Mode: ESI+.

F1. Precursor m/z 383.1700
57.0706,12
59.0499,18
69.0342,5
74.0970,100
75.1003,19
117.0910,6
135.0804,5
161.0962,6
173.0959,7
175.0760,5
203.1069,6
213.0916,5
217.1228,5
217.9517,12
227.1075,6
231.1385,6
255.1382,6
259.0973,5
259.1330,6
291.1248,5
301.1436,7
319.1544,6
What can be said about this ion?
Best ion formula, uncertain: C19H27O8+. A better scan would help confirm this. Much of the strong signal is not assigned to this ion. Retention time: 278 s.

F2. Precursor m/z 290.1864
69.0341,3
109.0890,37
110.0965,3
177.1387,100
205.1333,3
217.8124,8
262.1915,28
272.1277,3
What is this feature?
Mass differences fit CO to 262.1915. Fragment formulas: 262.1915 C15H24N3O+, 177.1387 C11H17N2+. Best ion formula, uncertain: C16H24N3O2+. (p = 0.81). Retention time: 278 s.

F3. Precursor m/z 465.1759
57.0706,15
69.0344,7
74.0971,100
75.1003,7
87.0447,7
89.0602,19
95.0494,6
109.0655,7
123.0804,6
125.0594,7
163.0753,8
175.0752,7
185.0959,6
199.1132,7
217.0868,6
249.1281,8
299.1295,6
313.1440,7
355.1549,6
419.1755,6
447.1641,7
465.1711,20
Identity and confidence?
Assigned ions: 89.0602 C4H9O2+, 57.0706 C4H9+. Best ion formula, uncertain: C23H29O10+. Much of the strong signal is not assigned to this ion. Retention time: 278 s.

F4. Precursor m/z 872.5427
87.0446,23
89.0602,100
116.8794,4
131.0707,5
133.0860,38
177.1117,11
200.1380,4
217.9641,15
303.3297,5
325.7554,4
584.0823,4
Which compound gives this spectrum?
Fragments: 133.0860 C6H13O3+, 89.0602 C4H9O2+. [M+NH4]+ of C38H78O20, probably OCCOCCOCCOCCOCCOCCOCCOCCOCCOCCOCCOCCOCCOCCOCCOCCOCCOCCOCCO. Likely class: Organooxygen compounds. (p = 0.72). Retention time: 279 s.
Chance of each structure for C38H78O20 [M+NH4]+: OCCOCCOCCOCCOCCOCCOCCOCCOCCOCCOCCOCCOCCOCCOCCOCCOCCOCCOCCO: 0.72; not listed: 0.28

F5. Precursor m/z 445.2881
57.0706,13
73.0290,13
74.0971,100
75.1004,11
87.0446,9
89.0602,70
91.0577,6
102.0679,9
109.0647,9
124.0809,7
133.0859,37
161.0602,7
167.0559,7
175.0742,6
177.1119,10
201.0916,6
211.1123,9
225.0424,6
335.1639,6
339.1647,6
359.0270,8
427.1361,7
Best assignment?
Low-mass fragments fit 133.0859 C6H13O3+, 109.0647 C7H9O+, 89.0602 C4H9O2+, 87.0446 C4H7O2+, 74.0971 C4H12N+, 73.0290 C3H5O2+. Possible markers: 133.0859 (polyethylene glycol unit), 89.0602 (polyethylene glycol unit). Retention time: 279 s.

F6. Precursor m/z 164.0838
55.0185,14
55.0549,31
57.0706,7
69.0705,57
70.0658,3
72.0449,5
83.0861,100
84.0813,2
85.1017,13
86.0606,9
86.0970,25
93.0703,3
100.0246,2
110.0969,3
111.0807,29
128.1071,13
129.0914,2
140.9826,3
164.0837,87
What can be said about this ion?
Mass differences fit HCl to 128.1071. Low-mass fragments fit 128.1071 C7H14NO+, 111.0807 C7H11O+, 86.0970 C5H12N+, 86.0606 C4H8NO+, 85.1017 C6H13+, 83.0861 C6H11+, 69.0705 C5H9+. Possible markers: 86.0970 (leucine or isoleucine immonium). Retention time: 280 s.

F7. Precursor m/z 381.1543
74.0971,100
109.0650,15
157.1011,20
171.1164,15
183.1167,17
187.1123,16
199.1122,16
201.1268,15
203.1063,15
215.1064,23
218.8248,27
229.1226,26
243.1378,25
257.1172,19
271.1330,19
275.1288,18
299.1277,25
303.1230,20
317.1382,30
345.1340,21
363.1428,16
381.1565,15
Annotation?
Mass differences fit 2 H2O to 345.1340, CH2O2 + H2O to 317.1382. Fragment formulas: 299.1277 C18H19O4+, 243.1378 C16H19O2+, 229.1226 C15H17O2+, 215.1064 C14H15O2+. Ion C19H25O8+, likely [M+H]+ of C19H24O8; structure open. (p = 0.95). Retention time: 281 s.

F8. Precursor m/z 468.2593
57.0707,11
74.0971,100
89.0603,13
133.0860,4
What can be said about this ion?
Ranked ion formulas (unconfirmed): C24H38NO8+ (57% of fragment height). Assuming C24H38NO8+: peaks explained: 133.0860 C6H13O3+, 89.0603 C4H9O2+, 57.0707 C4H9+. Retention time: 283 s.

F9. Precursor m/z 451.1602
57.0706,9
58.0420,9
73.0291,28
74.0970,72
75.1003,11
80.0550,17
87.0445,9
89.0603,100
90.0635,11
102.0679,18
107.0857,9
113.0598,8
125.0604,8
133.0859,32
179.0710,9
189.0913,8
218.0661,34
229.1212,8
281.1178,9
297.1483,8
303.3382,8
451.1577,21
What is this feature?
Low-mass fragments fit 133.0859 C6H13O3+, 125.0604 C7H9O2+, 113.0598 C6H9O2+, 107.0857 C8H11+, 89.0603 C4H9O2+, 87.0445 C4H7O2+, 74.0970 C4H12N+. Possible markers: 133.0859 (polyethylene glycol unit), 89.0603 (polyethylene glycol unit). Retention time: 283 s.

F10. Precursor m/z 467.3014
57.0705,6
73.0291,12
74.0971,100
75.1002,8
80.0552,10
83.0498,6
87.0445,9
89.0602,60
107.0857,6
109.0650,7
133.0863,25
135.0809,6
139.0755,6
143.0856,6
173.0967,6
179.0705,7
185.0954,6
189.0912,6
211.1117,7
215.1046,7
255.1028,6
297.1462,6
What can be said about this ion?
Low-mass fragments fit 143.0856 C11H11+, 135.0809 C9H11O+, 133.0863 C6H13O3+, 109.0650 C7H9O+, 89.0602 C4H9O2+, 87.0445 C4H7O2+, 83.0498 C5H7O+, 74.0971 C4H12N+. Possible markers: 133.0863 (polyethylene glycol unit), 89.0602 (polyethylene glycol unit). Retention time: 285 s.

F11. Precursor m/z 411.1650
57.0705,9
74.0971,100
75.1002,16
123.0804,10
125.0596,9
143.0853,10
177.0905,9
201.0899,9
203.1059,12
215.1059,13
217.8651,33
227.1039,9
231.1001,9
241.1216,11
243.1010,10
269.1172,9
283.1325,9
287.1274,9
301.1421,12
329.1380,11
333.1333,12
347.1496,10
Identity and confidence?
Composition C20H27O9+; not identified further. A better scan would help confirm this. Much of the strong signal is not assigned to this ion. Retention time: 285 s.

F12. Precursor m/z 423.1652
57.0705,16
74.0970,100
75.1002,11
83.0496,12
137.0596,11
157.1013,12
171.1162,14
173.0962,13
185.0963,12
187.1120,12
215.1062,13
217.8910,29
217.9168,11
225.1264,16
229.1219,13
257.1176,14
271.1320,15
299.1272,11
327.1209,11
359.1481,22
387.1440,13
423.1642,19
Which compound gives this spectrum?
Mass differences fit 2 H2O to 387.1440. Fragments: 257.1176 C16H17O3+, 57.0705 C4H9+. Best ion formula, uncertain: C21H27O9+. Retention time: 287 s.

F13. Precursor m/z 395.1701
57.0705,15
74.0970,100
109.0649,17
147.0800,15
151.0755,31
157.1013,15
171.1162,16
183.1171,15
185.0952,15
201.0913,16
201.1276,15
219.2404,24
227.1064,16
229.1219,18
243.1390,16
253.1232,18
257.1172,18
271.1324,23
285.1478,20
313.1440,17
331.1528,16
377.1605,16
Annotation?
Mass differences fit H2O to 377.1605. Ion C20H27O8+, likely [M+H]+ of C20H26O8; structure open. (p = 0.89). Retention time: 297 s.
Chance of each structure for C20H26O8 [M+H]+: Glaucarubolone, CC1=CC(=O)C(O)C2(C)C1CC1OC(=O)C(O)C3C(C)C(O)C4(O)OCC13C42: 0.10; CC1COC2C1C13OC4OC(=O)CC45C(C(C)(C)C)C(O)C(OC1=O)C35C2O: 0.04; CC1COC2C(O)C34C5CC(C(C)(C)C)C36CC(=O)OC6OC4(C(=O)O5)C12O: 0.03; not listed: 0.83

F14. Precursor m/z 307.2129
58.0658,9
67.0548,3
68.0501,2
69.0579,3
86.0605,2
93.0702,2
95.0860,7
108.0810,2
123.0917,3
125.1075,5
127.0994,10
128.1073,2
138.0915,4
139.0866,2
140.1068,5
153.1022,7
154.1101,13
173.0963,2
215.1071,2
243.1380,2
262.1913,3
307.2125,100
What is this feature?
Possibly a dimer of the ion at 154.1101. Mass differences fit CH3NO to 262.1913. Low-mass fragments fit 153.1022 C8H13N2O+, 139.0866 C7H11N2O+, 138.0915 C8H12NO+, 128.1073 C7H14NO+, 125.1075 C7H13N2+, 123.0917 C7H11N2+, 95.0860 C7H11+, 67.0548 C5H7+. Retention time: 304 s.

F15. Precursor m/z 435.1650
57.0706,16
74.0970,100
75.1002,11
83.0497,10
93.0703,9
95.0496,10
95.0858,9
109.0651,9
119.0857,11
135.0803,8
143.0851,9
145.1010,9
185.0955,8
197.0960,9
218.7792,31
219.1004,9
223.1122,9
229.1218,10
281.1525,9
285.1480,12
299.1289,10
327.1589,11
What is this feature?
Fragments: 299.1289 C18H19O4+, 119.0857 C9H11+, 95.0496 C6H7O+, 93.0703 C7H9+, 83.0497 C5H7O+, 57.0706 C4H9+. Best ion formula, uncertain: C22H27O9+. Much of the strong signal is not assigned to this ion. Retention time: 306 s.

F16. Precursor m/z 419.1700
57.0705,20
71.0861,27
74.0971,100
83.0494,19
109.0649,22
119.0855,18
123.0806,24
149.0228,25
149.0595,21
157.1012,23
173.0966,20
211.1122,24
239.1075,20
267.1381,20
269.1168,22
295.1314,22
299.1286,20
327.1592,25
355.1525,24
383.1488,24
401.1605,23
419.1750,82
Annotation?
Mass differences fit H2O to 401.1605, 2 H2O to 383.1488, C6H12O6 to 239.1075. Fragment formulas: 327.1592 C20H23O4+, 211.1122 C15H15O+, 157.1012 C12H13+, 149.0228 C8H5O3+, 123.0806 C8H11O+, 71.0861 C5H11+. Ion C22H27O8+, likely [M+H]+ of C22H26O8; structure open. (p = 0.82). Retention time: 307 s.

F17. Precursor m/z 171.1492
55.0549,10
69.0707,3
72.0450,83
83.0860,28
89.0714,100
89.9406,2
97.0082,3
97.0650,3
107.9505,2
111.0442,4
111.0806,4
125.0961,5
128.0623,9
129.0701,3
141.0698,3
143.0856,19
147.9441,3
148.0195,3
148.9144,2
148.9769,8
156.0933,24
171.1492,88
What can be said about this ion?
Main product ions: 125.0961 C8H13O+, 89.0714 C3H9N2O+, 83.0860 C6H11+, 72.0450 C3H6NO+, 55.0549 C4H7+. Tentatively 3-Cyclohexyl-1,1-dimethylurea, CN(C)C(=O)NC1CCCCC1 (C9H18N2O, [M+H]+). (p = 0.54). Retention time: 312 s.
Chance of each structure for C9H18N2O [M+H]+: 3-Cyclohexyl-1,1-dimethylurea, CN(C)C(=O)NC1CCCCC1: 0.54; not listed: 0.46

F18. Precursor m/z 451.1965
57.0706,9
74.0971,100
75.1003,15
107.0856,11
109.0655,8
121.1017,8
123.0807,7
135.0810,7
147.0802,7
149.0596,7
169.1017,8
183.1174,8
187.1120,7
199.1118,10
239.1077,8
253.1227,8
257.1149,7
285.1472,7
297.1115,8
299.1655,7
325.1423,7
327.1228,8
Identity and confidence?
Best ion formula, uncertain: C23H31O9+. A better scan would help confirm this. Much of the strong signal is not assigned to this ion. Retention time: 317 s.

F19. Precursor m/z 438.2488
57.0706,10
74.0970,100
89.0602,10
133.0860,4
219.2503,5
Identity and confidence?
Best ion formula, uncertain: C23H36NO7+. The call may need more than this one scan. (p = 0.61). Retention time: 319 s.

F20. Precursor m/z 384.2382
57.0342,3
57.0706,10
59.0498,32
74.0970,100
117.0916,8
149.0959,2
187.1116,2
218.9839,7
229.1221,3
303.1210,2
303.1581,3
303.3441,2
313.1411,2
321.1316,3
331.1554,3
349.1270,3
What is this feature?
Best ion formula, uncertain: C20H34NO6+. (p = 0.50). Retention time: 321 s.

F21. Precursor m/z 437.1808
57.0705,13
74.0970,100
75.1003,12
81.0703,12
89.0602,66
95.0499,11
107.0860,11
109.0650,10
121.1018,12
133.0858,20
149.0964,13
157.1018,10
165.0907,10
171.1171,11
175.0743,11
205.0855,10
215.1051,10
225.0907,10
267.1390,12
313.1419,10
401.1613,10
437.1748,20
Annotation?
Mass differences fit 2 H2O to 401.1613. Fragments: 149.0964 C10H13O+, 133.0858 C6H13O3+, 89.0602 C4H9O2+. Best ion formula, uncertain: C22H29O9+. (p = 0.60). Retention time: 323 s.
Chance of each structure for C22H28O9 [M+H]+: holocanthone, CC(=O)OC1C(=O)OC2CC3C(C)=CC(=O)C(O)C3(C)C3C4(O)OCC23C1C(C)C4O: 0.14; CC=C(C)C(=O)OC1CC(C)(O)C2(O)CCC(C)(C=C3OC(=O)C(COC(C)=O)=C31)O2: 0.05; not listed: 0.81

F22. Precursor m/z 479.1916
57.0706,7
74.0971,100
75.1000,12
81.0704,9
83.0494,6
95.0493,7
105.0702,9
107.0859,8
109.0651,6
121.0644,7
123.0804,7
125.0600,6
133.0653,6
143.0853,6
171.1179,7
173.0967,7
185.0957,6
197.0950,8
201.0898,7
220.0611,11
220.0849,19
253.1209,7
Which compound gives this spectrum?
Low-mass fragments fit 125.0600 C7H9O2+, 123.0804 C8H11O+, 109.0651 C7H9O+, 107.0859 C8H11+, 105.0702 C8H9+, 95.0493 C6H7O+, 81.0704 C6H9+, 74.0971 C4H12N+. Retention time: 323 s.

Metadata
Source given for the study: environmental samples
MS platform: Q Exactive
This injection: material: seawater dissolved organic matter (PPL extract); setting: CTD cast seawater; method: LC-MS/MS positive mode, Q Exactive
Title: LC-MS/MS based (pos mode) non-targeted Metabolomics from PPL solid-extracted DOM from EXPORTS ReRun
